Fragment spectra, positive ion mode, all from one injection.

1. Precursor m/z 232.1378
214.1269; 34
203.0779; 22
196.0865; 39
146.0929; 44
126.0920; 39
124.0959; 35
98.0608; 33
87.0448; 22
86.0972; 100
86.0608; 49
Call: Tentative composition C10H19N2O4+. The selected precursor is its M+1 isotope peak. Estimated probability 0.81. Observed at 65 s.

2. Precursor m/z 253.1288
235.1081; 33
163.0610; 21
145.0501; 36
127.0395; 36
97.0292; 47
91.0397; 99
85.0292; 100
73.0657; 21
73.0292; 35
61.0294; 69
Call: Neutral losses: C6H12O6 to 73.0657. Small ions: 163.0610 C6H11O5+, 91.0397 C3H7O3+, 73.0292 C3H5O2+. Commonly read as 163.0610 (hexose oxonium), though other structures fit. Observed at 65 s.

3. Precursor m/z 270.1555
193.0977; 38
180.0638; 55
163.0606; 47
146.0816; 56
145.0501; 37 <C6H9O4+ loss of C4H15NO3>
127.0396; 37 <C6H7O3+ loss of C4H17NO4>
107.0498; 100 <C7H7O+ loss of C3H17NO6>
91.0398; 54 <C3H7O3+ loss of C7H17NO4>
85.0292; 57 <C4H5O2+ loss of C6H19NO5>
70.0660; 46
Call: Tentative composition C10H24NO7+. Estimated probability 0.59. Observed at 65 s.

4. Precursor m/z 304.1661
261.1795; 9
260.1767; 40 <C15H22N3O+ loss of CO2>
201.1029; 24 <C12H13N2O+ loss of C4H9NO2>
130.0867; 11 <C6H12NO2+ loss of C10H10N2O>
116.0713; 8 <C5H10NO2+ loss of C11H12N2O>
107.0498; 51 <C7H7O+ loss of C9H15N3O2>
95.0612; 100 <C5H7N2+>
84.0816; 14 <C5H10N+>
72.0816; 11 <C4H10N+>
70.0660; 18 <C4H8N+>
Call: Tentative composition C16H22N3O3+. The call may need more than this one scan. Estimated probability 0.62. Observed at 65 s.
Possible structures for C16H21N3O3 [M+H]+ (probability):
tryptophylvaline, CC(C)C(NC(=O)C(N)Cc1c[nH]c2ccccc12)C(=O)O, p=0.39
something else, p=0.61

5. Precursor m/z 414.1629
414.1670; 9 <C16H24N5O8+ precursor>
163.0609; 6 <C6H11O5+>
145.0501; 8 <C6H9O4+>
136.0623; 100 <C5H6N5+>
127.0397; 7 <C6H7O3+>
117.0553; 6 <C5H9O3+>
107.0498; 10 <C7H7O+>
99.0450; 6 <C5H7O2+>
97.0293; 6 <C5H5O2+>
85.0292; 14 <C4H5O2+>
Call: Ion C16H24N5O8+, likely [M+H]+ of C16H23N5O8; structure open. Estimated probability 0.76. Observed at 65 s.

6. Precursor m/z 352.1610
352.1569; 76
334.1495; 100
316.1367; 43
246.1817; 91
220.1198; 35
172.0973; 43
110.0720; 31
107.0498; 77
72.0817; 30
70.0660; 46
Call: Neutral losses: C5H8O4 to 220.1198, C6H12O6 to 172.0973. Small ions: 172.0973 C8H14NO3+, 110.0720 C5H8N3+, 107.0498 C7H7O+. Commonly read as 110.0720 (histidine immonium), though other structures fit. Observed at 66 s.

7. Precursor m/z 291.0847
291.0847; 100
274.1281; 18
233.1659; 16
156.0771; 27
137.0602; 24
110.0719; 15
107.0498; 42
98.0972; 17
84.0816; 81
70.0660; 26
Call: Small ions: 110.0719 C5H8N3+, 107.0498 C7H7O+, 98.0972 C6H12N+, 84.0816 C5H10N+, 70.0660 C4H8N+. Commonly read as 110.0719 (histidine immonium), 84.0816 (lysine or pipecolate immonium), 70.0660 (proline immonium), though other structures fit. Observed at 66 s.

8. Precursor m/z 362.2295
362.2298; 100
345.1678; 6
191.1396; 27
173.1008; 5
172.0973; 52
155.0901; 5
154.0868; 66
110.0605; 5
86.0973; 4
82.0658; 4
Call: Tentative formulas, best first: C16H32N3O6+ (score 0.69, explains 74%). Top candidate: [M+H]+ of C16H31N3O6. Assuming C16H32N3O6+: fragments: 191.1396 C8H19N2O3+, 172.0973 C8H14NO3+, 154.0868 C8H12NO2+, 110.0605 C6H8NO+, 86.0973 C5H12N+, 82.0658 C5H8N+. Observed at 67 s.

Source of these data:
Species: Cyrtopodium glutiniferum
Acquired on: Q Exactive Plus
Study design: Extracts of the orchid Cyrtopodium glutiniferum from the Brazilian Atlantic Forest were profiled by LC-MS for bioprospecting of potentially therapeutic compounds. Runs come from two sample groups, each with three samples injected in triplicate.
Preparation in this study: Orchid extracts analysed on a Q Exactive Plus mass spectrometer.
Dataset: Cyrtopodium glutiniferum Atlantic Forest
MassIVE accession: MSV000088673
